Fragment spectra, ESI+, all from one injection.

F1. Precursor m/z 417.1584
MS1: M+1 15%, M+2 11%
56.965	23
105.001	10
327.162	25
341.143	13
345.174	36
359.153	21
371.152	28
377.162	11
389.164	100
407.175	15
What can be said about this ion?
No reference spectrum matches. Tentative formulas, best first: C21H26N2O5P+ 0.11. Mass differences fit CO to 389.164, CH2O2 to 371.152. Retention 12.8 min. Collision energy 32.

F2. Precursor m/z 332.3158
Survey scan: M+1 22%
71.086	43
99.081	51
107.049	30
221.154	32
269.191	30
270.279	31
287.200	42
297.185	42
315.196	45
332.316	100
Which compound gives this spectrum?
Ion formula C19H42NO3+; adduct and structure open. Retention 12.8 min. Collision energy 32.

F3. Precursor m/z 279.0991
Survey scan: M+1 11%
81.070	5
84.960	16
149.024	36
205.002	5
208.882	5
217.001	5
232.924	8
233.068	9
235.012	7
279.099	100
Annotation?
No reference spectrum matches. No confident formula. Fragments with one fitting formula: 81.070 C6H9+. Retention 12.8 min. Collision energy 32.

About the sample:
Sample origin: Homo sapiens
Mass spectrometer: Thermo Q Exactive HF-X Orbitrap
Clinical group: low semen quality
Material: seminal plasma
Birth outcome: Live birth
This injection: chromatography: Reversed phase; Acquity UPLC HSS T3 C18 (100 x 2.1mm, 1.8um); seminal quality: LSQ
Title: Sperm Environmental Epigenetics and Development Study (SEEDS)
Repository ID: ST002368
